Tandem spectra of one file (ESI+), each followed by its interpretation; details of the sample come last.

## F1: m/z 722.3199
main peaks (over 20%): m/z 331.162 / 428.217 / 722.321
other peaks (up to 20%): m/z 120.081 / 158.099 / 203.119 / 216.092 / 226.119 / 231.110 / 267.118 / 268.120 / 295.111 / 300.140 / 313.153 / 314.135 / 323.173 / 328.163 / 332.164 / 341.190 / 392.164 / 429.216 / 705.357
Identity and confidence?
Ion C32H48N7O10S+, likely [M+H]+ of C32H47N7O10S; structure open. Observed at 106 s.
Annotated peaks: 722.321 = C32H48N7O10S+ (precursor); 226.119 = C10H16N3O3+; 158.099 = C8H16NS+; 120.081 = C8H10N+
Chance of each structure for C32H47N7O10S [M+H]+: CS(=O)CCC(N)C(=O)NC(Cc1ccccc1)C(=O)N1CCCC1C(=O)N1CCCC1C(=O)NC(CCC(N)=O)C(=O)NC(CO)C(=O)O (in silico) (0.20); none of these (0.80)

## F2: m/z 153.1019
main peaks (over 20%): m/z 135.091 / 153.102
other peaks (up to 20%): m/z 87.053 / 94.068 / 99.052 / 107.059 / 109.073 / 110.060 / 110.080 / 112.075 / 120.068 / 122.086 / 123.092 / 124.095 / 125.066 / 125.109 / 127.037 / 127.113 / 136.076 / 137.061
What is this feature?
Ion C8H13N2O+, likely [M+H]+ of C8H12N2O; structure open. Class: Diazines. A better scan would help confirm this. Observed at 106 s.
Annotated peaks: 153.102 = C8H13N2O+ (precursor); 136.076 = C8H10NO+; 135.091 = C8H11N2+; 123.092 = C7H11N2+; 112.075 = C6H10NO+; 110.060 = C6H8NO+; 107.059 = C6H7N2+
Chance of each structure for C8H12N2O [M+H]+: 2-(3,6-dimethylpyrazin-2-yl)ethanol, Cc1cnc(C)c(CCO)n1 (0.18); Cc1cnc(CCO)c(C)n1 (in silico) (0.05); 2-(5,6-dimethylpyrazin-2-yl)ethanol, Cc1ncc(CCO)nc1C (0.03); none of these (0.74)

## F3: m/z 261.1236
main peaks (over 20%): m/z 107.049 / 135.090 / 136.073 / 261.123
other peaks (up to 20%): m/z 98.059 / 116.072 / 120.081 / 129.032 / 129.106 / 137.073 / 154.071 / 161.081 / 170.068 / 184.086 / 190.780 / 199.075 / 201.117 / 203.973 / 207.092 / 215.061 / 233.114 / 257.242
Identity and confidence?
Ion formula probably C14H17N2O3+. Observed at 106 s.

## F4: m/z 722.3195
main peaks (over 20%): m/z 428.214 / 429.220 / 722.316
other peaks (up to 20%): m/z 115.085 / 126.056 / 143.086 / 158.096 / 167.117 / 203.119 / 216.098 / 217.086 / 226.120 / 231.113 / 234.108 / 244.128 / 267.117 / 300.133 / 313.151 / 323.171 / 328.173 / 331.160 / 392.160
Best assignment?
Ion formula probably C32H48N7O10S+. Observed at 107 s.
Annotated peaks: 722.316 = C32H48N7O10S+ (precursor); 231.113 = C13H15N2O2+; 167.117 = C9H15N2O+; 158.096 = C11H12N+; 143.086 = C11H11+; 126.056 = C6H8NO2+; 115.085 = C5H11N2O+
Chance of each structure for C32H47N7O10S [M+H]+: CS(=O)CCC(N)C(=O)NC(Cc1ccccc1)C(=O)N1CCCC1C(=O)N1CCCC1C(=O)NC(CCC(N)=O)C(=O)NC(CO)C(=O)O (in silico) (0.10); none of these (0.90)

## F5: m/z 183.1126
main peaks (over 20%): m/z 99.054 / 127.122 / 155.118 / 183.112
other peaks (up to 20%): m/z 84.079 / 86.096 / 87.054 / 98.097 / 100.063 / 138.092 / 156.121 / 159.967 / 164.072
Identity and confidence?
Ion formula probably C9H15N2O2+. Observed at 107 s.
Annotated peaks: 183.112 = C9H15N2O2+ (precursor); 155.118 = C8H15N2O+; 127.122 = C7H15N2+; 99.054 = C4H7N2O+; 87.054 = C3H7N2O+; 86.096 = C5H12N+
Chance of each structure for C9H14N2O2 [M+H]+: Cyclo(dehydroala-Leu), C=C1NC(=O)C(CC(C)C)NC1=O (0.16); none of these (0.84)

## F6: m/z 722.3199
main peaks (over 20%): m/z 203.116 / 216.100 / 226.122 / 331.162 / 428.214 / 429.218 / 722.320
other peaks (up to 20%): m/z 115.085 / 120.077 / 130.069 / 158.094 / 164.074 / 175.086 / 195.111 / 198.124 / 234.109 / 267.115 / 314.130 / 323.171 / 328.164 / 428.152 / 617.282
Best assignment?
Ion C32H48N7O10S+, likely [M+H]+ of C32H47N7O10S; structure open. A better scan would help confirm this. Observed at 107 s.
Annotated peaks: 722.320 = C32H48N7O10S+ (precursor); 203.116 = C12H15N2O+; 198.124 = C9H16N3O2+; 175.086 = C10H11N2O+; 164.074 = C6H14NO2S+; 130.069 = C6H12NS+; 120.077 = C3H10N3O2+; 115.085 = C5H11N2O+
Chance of each structure for C32H47N7O10S [M+H]+: CS(=O)CCC(N)C(=O)NC(Cc1ccccc1)C(=O)N1CCCC1C(=O)N1CCCC1C(=O)NC(CCC(N)=O)C(=O)NC(CO)C(=O)O (in silico) (0.14); none of these (0.86)

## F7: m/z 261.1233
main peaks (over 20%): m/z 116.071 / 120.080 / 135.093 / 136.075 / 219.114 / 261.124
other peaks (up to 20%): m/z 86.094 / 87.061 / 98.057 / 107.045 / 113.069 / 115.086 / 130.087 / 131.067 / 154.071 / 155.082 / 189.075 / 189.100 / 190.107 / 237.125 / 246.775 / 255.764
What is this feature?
Ion formula probably C14H17N2O3+. Observed at 108 s.
Annotated peaks: 261.124 = C14H17N2O3+ (precursor); 219.114 = C12H15N2O2+; 189.100 = C11H13N2O+; 155.082 = C7H11N2O2+; 136.075 = C8H10NO+; 135.093 = C8H11N2+; 130.087 = C6H12NO2+; 120.080 = C8H10N+; 116.071 = C5H10NO2+; 115.086 = C5H11N2O+; 113.069 = C5H9N2O+; 107.045 = C2H7N2O3+
Chance of each structure for C14H16N2O3 [M+H]+: cyclo(tyrosyl-prolyl), O=C1NC(Cc2ccc(O)cc2)C(=O)N2CCCC12 (0.34); none of these (0.66)

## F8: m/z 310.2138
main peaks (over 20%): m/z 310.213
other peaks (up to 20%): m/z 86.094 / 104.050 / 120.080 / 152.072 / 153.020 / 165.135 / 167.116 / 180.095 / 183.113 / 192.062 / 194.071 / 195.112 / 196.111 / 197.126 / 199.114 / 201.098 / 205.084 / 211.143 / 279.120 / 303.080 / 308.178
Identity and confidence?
Ion formula probably C16H28N3O3+. This ion alone may not settle the call. Observed at 108 s.

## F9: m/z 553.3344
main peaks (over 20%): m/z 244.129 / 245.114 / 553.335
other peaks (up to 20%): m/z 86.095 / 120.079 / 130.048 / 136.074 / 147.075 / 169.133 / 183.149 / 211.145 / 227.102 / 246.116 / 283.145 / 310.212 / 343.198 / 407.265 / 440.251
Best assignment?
[M+H]+ of C26H44N6O7; a weak lead is CC(C)CC(N)C(=O)N1CCCC1C(=O)NC(C(=O)N1CCCC1C(=O)NC(CCC(N)=O)C(=O)O)C(C)C or something close to it. Observed at 109 s.
Annotated peaks: 553.335 = C26H45N6O7+ (precursor); 310.212 = C16H28N3O3+; 244.129 = C10H18N3O4+; 211.145 = C11H19N2O2+; 183.149 = C10H19N2O+; 147.075 = C5H11N2O3+; 120.079 = C8H10N+
Chance of each structure for C26H44N6O7 [M+H]+: CC(C)CC(N)C(=O)N1CCCC1C(=O)NC(C(=O)N1CCCC1C(=O)NC(CCC(N)=O)C(=O)O)C(C)C (0.58); CCC(C)C(N)C(=O)N1CCCC1C(=O)NC(C(=O)N1CCCC1C(=O)NC(CCC(N)=O)C(=O)O)C(C)C (in silico) (0.05); none of these (0.37)

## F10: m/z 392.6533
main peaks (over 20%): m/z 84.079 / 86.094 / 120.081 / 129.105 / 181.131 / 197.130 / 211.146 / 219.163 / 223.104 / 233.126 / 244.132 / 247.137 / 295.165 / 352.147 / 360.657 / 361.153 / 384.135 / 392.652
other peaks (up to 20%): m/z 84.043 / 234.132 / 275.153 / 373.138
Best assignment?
Low-mass fragments fit 120.081 C8H10N+, 84.079 C5H10N+. Commonly read as 120.081 (phenylalanine immonium), 84.079 (lysine or pipecolate immonium), though other structures fit. Observed at 109 s.

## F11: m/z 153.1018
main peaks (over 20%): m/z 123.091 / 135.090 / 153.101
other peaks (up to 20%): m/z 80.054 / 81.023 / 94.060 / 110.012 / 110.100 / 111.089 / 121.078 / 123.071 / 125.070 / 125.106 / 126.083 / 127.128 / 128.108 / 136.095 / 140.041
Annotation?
The ion is C8H13N2O+. A better scan would help confirm this. Observed at 109 s.
Annotated peaks: 153.101 = C8H13N2O+ (precursor); 135.090 = C8H11N2+; 125.106 = C7H13N2+; 125.070 = C6H9N2O+; 123.091 = C7H11N2+

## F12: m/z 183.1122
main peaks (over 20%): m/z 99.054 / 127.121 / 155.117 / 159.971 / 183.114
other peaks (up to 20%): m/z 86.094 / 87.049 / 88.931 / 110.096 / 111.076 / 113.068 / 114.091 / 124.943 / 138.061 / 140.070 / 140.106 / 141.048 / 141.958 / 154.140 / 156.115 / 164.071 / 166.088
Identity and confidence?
Ion formula probably C9H15N2O2+. Observed at 110 s.
Annotated peaks: 183.114 = C9H15N2O2+ (precursor); 155.117 = C8H15N2O+; 140.106 = C8H14NO+; 140.070 = C7H10NO2+; 114.091 = C6H12NO+; 110.096 = C7H12N+; 99.054 = C4H7N2O+

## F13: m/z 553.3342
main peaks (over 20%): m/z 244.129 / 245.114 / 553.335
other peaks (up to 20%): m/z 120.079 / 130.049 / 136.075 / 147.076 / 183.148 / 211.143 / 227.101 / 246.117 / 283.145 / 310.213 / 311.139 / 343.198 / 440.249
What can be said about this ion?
[M+H]+ of C26H44N6O7; a weak lead is CC(C)CC(N)C(=O)N1CCCC1C(=O)NC(C(=O)N1CCCC1C(=O)NC(CCC(N)=O)C(=O)O)C(C)C or something close to it. Observed at 112 s.
Annotated peaks: 553.335 = C26H45N6O7+ (precursor); 244.129 = C10H18N3O4+; 211.143 = C11H19N2O2+; 183.148 = C10H19N2O+; 147.076 = C5H11N2O3+; 136.075 = C8H10NO+; 120.079 = C8H10N+
Chance of each structure for C26H44N6O7 [M+H]+: CC(C)CC(N)C(=O)N1CCCC1C(=O)NC(C(=O)N1CCCC1C(=O)NC(CCC(N)=O)C(=O)O)C(C)C (0.58); CCC(C)C(N)C(=O)N1CCCC1C(=O)NC(C(=O)N1CCCC1C(=O)NC(CCC(N)=O)C(=O)O)C(C)C (in silico) (0.05); none of these (0.37)

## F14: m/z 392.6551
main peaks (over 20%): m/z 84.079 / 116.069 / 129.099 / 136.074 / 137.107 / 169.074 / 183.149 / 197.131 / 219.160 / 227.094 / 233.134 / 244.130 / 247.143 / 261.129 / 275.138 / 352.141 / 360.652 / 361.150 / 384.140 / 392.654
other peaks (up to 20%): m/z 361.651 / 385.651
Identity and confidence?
Low-mass fragments fit 116.069 C5H10NO2+. Observed at 112 s.

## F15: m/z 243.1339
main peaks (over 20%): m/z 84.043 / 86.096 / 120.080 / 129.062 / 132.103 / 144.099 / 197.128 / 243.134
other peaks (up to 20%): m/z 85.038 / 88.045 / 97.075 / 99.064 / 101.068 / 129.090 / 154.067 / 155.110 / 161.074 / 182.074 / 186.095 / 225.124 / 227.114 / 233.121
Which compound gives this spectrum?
Ion C11H19N2O4+, likely [M+H]+ of C11H18N2O4; structure open. Class: Carboxylic acids and derivatives. Observed at 113 s.
Annotated peaks: 243.134 = C11H19N2O4+ (precursor); 225.124 = C11H17N2O3+; 197.128 = C10H17N2O2+; 129.090 = C7H13O2+; 120.080 = C8H10N+; 97.075 = C5H9N2+; 86.096 = C5H12N+; 85.038 = C3H5N2O+; 84.043 = C4H6NO+
Chance of each structure for C11H18N2O4 [M+H]+: Pyroglutamylleucine, CC(C)CC(NC(=O)C1CCC(=O)N1)C(=O)O (0.15); PyroglutamylIsoleucine, CCC(C)C(NC(=O)C1CCC(=O)N1)C(=O)O (0.06); none of these (0.79)

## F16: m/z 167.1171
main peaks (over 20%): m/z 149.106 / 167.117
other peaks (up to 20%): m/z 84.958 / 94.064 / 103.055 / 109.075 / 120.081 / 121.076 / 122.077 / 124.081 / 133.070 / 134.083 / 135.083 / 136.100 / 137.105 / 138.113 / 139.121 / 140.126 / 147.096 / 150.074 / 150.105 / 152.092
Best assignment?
Ion formula probably C9H15N2O+. Observed at 113 s.
Annotated peaks: 167.117 = C9H15N2O+ (precursor); 149.106 = C9H13N2+; 121.076 = C7H9N2+; 120.081 = C8H10N+; 109.075 = C6H9N2+; 103.055 = C8H7+; 94.064 = C6H8N+

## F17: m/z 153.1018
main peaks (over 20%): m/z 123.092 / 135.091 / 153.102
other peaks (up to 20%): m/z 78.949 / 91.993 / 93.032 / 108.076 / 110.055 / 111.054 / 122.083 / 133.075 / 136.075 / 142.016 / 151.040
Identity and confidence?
Ion C8H13N2O+, likely [M+H]+ of C8H12N2O; structure open. A better scan would help confirm this. Observed at 113 s.
Annotated peaks: 153.102 = C8H13N2O+ (precursor); 136.075 = C8H10NO+; 135.091 = C8H11N2+; 123.092 = C7H11N2+; 111.054 = C5H7N2O+; 93.032 = C6H5O+
Chance of each structure for C8H12N2O [M+H]+: 2-(3,6-dimethylpyrazin-2-yl)ethanol, Cc1cnc(C)c(CCO)n1 (0.30); 2-(5,6-dimethylpyrazin-2-yl)ethanol, Cc1ncc(CCO)nc1C (0.06); Cc1cnc(CCO)c(C)n1 (in silico) (0.05); none of these (0.59)

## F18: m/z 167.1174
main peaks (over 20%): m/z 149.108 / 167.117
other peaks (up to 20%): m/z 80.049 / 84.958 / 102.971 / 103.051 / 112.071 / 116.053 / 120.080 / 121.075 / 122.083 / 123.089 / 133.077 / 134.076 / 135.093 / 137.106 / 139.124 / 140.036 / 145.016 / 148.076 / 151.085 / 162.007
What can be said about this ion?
Ion C9H15N2O+, likely [M+H]+ of C9H14N2O; structure open. Observed at 113 s.
Annotated peaks: 167.117 = C9H15N2O+ (precursor); 151.085 = C8H11N2O+; 149.108 = C9H13N2+; 139.124 = C8H15N2+; 137.106 = C8H13N2+; 133.077 = C8H9N2+; 121.075 = C7H9N2+; 120.080 = C8H10N+; 80.049 = C5H6N+

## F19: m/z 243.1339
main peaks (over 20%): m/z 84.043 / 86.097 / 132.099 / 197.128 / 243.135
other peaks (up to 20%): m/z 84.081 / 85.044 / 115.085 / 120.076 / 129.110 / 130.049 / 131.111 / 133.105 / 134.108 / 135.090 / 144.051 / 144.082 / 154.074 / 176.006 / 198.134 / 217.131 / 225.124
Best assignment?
The ion is C11H19N2O4+. Class: Carboxylic acids and derivatives. Observed at 114 s.
Annotated peaks: 243.135 = C11H19N2O4+ (precursor); 225.124 = C11H17N2O3+; 197.128 = C10H17N2O2+; 144.082 = C10H10N+; 135.090 = C8H11N2+; 130.049 = C5H8NO3+; 115.085 = C5H11N2O+; 86.097 = C5H12N+; 84.081 = C5H10N+; 84.043 = C4H6NO+

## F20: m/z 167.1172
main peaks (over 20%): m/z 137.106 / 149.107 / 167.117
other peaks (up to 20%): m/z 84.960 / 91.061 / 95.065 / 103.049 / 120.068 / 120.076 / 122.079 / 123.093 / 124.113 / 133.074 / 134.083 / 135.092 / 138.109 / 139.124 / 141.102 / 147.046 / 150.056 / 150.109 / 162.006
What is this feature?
Ion C9H15N2O+, likely [M+H]+ of C9H14N2O; structure open. Observed at 115 s.
Annotated peaks: 167.117 = C9H15N2O+ (precursor); 149.107 = C9H13N2+; 141.102 = C7H13N2O+; 139.124 = C8H15N2+; 137.106 = C8H13N2+; 135.092 = C8H11N2+; 133.074 = C8H9N2+; 124.113 = C8H14N+; 123.093 = C7H11N2+

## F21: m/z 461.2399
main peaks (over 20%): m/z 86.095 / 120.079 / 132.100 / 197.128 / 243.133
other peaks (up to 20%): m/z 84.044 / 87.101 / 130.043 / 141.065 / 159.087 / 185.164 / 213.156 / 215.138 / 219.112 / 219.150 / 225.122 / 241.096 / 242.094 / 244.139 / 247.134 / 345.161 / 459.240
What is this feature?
Ion formula probably C23H33N4O6+. Observed at 116 s.
Annotated peaks: 247.134 = C15H19O3+; 243.133 = C11H19N2O4+; 241.096 = C14H13N2O2+; 225.122 = C11H17N2O3+; 219.112 = C12H15N2O2+; 215.138 = C10H19N2O3+; 197.128 = C10H17N2O2+; 132.100 = C6H14NO2+; 120.079 = C8H10N+; 86.095 = C5H12N+; 84.044 = C4H6NO+

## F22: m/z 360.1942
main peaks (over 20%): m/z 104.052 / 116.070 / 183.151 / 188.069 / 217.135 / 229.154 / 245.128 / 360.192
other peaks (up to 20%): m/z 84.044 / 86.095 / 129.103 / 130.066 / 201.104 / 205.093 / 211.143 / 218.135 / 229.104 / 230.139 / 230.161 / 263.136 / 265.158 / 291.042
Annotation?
Low-mass fragments fit 130.066 C9H8N+, 116.070 C5H10NO2+, 86.095 C5H12N+, 84.044 C4H6NO+. Commonly read as 84.044 (glutamate or glutamine fragment), though other structures fit. Observed at 118 s.

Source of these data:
Study organism: Escherichia coli
Mass spectrometer: maXis 4G
Material: culture supernatant
Extract: solid-phase extraction, methanol eluate
Medium: tryptic soy broth
Title: AMG Bloom Attack
